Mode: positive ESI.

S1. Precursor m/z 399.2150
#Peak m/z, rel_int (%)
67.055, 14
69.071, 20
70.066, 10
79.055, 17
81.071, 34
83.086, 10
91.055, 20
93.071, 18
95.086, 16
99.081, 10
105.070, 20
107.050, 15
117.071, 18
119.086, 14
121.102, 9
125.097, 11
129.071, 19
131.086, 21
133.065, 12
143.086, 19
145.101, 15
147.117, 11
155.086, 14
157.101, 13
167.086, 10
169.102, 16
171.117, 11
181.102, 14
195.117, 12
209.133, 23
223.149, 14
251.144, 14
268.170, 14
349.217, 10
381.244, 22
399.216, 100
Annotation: By mass alone: 131.086 C10H11+, 129.071 C10H9+, 105.070 C8H9+, 91.055 C7H7+, 81.071 C6H9+. Commonly read as 91.055 (benzyl or tropylium), though other structures fit. It comes off at 776 s.

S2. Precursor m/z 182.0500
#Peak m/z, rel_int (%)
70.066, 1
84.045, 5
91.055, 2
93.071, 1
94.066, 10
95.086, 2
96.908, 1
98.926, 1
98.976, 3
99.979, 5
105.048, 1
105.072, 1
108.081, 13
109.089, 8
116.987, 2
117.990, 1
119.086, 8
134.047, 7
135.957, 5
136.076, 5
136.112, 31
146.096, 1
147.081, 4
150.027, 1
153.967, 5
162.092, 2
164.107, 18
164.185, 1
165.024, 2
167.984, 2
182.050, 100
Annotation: Losses from the precursor: CH4S to 134.047. Best ion formula, uncertain: C6H8N5S+. This spectrum alone may not be enough to confirm it. It comes off at 777 s.

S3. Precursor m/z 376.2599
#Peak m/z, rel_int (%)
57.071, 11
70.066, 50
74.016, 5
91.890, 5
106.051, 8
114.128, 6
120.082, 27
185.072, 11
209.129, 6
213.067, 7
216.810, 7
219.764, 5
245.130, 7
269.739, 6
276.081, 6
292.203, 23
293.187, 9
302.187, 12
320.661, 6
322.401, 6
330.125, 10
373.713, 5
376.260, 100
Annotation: By mass alone: 120.082 C8H10N+, 114.128 C7H16N+, 106.051 C3H8NO3+. Commonly read as 120.082 (phenylalanine immonium), though other structures fit. It comes off at 777 s.

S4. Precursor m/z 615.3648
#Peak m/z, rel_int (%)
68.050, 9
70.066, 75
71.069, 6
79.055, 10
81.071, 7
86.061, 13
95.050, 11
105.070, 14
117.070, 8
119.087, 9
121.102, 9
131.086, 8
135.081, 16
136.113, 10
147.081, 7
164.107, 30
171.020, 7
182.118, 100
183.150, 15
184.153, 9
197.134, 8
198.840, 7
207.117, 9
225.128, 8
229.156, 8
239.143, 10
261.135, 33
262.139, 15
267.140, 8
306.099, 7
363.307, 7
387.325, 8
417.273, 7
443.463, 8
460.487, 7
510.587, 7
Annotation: By mass alone: 164.107 C10H14NO+, 135.081 C9H11O+, 105.070 C8H9+, 95.050 C6H7O+, 86.061 C4H8NO+. It comes off at 772 s.

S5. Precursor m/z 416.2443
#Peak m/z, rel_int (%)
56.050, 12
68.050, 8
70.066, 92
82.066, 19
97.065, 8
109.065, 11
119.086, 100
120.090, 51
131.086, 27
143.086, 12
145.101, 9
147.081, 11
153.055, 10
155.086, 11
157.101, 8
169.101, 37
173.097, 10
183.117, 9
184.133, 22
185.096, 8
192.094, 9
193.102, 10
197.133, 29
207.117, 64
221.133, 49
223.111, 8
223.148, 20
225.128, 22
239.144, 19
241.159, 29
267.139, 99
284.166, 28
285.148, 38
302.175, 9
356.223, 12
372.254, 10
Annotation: Losses from the precursor: C2H4O2 to 356.223. Best ion formula, uncertain: C24H34NO5+. (p = 0.87). It comes off at 773 s.

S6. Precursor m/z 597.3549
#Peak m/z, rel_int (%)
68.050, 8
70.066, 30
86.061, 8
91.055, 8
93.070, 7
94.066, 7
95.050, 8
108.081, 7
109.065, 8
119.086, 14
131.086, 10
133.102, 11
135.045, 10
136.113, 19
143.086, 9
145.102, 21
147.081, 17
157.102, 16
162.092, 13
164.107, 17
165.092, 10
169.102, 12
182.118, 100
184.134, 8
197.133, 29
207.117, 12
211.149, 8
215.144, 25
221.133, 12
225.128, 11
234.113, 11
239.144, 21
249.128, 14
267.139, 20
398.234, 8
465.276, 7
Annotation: Best ion formula, uncertain: C34H49N2O7+. (p = 0.63). It comes off at 780 s.

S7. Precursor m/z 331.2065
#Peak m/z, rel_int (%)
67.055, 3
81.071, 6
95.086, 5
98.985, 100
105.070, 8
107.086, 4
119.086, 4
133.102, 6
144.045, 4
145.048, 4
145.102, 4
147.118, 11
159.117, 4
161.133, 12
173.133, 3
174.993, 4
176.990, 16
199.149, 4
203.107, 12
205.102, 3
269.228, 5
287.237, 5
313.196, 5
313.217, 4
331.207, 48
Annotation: Composition C24H27O+; not identified further. This ion alone may not settle the call. Much of the strong signal is not assigned to this ion. It comes off at 773 s.

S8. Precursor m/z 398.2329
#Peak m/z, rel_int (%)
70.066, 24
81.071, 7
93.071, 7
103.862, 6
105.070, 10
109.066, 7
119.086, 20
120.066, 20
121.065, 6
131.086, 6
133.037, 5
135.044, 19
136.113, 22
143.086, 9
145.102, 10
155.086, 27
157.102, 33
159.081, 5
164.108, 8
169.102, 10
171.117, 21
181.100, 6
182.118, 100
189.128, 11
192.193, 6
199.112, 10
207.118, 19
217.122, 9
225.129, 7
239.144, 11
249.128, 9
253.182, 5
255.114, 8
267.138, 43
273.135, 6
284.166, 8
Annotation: By mass alone: 171.117 C13H15+, 157.102 C12H13+, 155.086 C12H11+, 136.113 C9H14N+, 120.066 C4H10NO3+. Formula candidates: C24H32NO4+ (score 0.53, explains 91%). If right, neutral C24H31NO4, [M+H]+. It comes off at 782 s.

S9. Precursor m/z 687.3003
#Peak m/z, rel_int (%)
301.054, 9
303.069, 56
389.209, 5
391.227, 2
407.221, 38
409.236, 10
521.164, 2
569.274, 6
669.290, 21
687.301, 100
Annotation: Losses from the precursor: H2O to 669.290. [M+Na]+ of C34H48O13; a weak lead is CC1CCCC=CC=CC(O)CC(O)CC=CC=CC(OC2OC(COC(=O)CCC(=O)O)C(O)C(O)C2O)CC=CC=CC(=O)O1 or something close to it. (p = 0.52). It comes off at 785 s.
Chance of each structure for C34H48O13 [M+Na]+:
  0.14 CC1CCCC=CC=CC(O)CC(O)CC=CC=CC(OC2OC(COC(=O)CCC(=O)O)C(O)C(O)C2O)CC=CC=CC(=O)O1
  0.10 Macrolactin W, CC1CCCC=CC=CC(O)CC(O)CC=CC=CC(OC(=O)CCC(=O)OC2OC(CO)C(O)C(O)C2O)CC=CC=CC(=O)O1
  0.76 not listed

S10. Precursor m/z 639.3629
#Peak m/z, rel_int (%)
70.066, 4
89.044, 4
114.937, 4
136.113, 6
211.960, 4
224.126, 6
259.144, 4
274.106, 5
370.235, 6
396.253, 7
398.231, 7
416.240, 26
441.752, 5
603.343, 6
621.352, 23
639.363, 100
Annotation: Losses from the precursor: H2O to 621.352, 2 H2O to 603.343. By mass alone: 136.113 C9H14N+. It comes off at 777 s.

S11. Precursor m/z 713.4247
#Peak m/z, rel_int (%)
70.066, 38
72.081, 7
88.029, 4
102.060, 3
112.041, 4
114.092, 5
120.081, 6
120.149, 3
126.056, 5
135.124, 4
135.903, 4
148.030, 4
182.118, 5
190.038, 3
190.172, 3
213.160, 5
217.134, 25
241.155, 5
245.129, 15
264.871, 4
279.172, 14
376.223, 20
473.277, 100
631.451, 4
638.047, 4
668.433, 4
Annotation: By mass alone: 120.081 C8H10N+, 72.081 C4H10N+. It comes off at 782 s.

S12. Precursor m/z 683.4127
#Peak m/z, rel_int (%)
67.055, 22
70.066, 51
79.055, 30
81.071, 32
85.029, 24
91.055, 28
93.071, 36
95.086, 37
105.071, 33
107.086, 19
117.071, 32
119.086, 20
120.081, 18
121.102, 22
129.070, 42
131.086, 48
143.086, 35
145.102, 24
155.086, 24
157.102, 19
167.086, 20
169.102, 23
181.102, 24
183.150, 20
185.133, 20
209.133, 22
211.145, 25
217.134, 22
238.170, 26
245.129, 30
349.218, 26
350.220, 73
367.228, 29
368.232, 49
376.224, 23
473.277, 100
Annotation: Best ion formula, uncertain: C36H55N6O7+. A better scan would help confirm this. (p = 0.71). It comes off at 773 s.

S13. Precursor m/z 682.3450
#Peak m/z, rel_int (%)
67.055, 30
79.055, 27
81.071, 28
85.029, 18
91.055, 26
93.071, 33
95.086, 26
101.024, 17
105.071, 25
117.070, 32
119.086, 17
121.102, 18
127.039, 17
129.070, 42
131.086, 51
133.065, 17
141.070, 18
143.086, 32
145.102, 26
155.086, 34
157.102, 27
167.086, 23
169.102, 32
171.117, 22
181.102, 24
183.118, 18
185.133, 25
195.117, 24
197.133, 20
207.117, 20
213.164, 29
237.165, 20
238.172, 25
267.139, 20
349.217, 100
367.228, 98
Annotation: [M+NH4]+ of C34H48O13; a weak lead is CC1CCCC=CC=CC(O)CC(O)CC=CC=CC(OC2OC(COC(=O)CCC(=O)O)C(O)C(O)C2O)CC=CC=CC(=O)O1 or something close to it. (p = 0.51). It comes off at 780 s.
Chance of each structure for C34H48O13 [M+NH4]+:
  0.16 Macrolactin W, CC1CCCC=CC=CC(O)CC(O)CC=CC=CC(OC(=O)CCC(=O)OC2OC(CO)C(O)C(O)C2O)CC=CC=CC(=O)O1
  0.14 CC1CCCC=CC=CC(O)CC(O)CC=CC=CC(OC2OC(COC(=O)CCC(=O)O)C(O)C(O)C2O)CC=CC=CC(=O)O1
  0.70 not listed

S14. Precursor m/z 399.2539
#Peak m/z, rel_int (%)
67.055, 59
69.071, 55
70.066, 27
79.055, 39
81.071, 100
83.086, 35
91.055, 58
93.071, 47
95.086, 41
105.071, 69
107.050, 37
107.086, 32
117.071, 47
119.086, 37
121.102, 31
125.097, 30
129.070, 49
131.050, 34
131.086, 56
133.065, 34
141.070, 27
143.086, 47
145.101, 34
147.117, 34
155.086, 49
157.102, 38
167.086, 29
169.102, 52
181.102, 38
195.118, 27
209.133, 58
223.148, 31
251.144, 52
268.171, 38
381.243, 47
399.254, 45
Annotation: Losses from the precursor: H2O to 381.243. By mass alone: 169.102 C13H13+, 131.086 C10H11+, 105.071 C8H9+, 91.055 C7H7+, 81.071 C6H9+. Commonly read as 91.055 (benzyl or tropylium), though other structures fit. It comes off at 778 s.

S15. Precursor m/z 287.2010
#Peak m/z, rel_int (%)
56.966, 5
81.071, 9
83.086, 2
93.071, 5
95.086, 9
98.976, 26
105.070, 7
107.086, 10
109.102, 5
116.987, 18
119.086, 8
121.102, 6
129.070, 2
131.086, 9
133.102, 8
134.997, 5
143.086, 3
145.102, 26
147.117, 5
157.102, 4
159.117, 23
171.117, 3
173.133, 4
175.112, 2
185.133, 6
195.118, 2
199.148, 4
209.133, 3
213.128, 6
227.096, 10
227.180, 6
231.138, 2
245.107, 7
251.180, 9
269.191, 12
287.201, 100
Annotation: Losses from the precursor: H2O to 269.191, 2 H2O to 251.180, C2H4O2 to 227.180. Composition C19H27O2+; not identified further. (p = 0.99). It comes off at 780 s.

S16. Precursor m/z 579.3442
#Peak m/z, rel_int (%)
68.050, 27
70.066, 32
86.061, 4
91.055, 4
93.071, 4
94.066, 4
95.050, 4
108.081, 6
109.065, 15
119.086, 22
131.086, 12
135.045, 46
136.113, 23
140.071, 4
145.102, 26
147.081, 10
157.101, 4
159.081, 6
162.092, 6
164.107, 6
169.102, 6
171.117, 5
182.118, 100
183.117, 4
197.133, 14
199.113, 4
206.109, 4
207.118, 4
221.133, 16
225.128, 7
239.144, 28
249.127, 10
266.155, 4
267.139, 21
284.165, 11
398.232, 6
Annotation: Best ion formula, uncertain: C34H47N2O6+. (p = 0.81). It comes off at 775 s.

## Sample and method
Organism or sample type: Bacillus amyloliquefaciens
Acquired on: Q Exactive
Preparation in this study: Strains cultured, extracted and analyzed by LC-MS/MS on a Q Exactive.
Strain: GZYCT-4
Project: Tiny Earth JGI strains Batch 1
Keywords: Tiny Earth, JGI, Antibiotic Discovery
Accession: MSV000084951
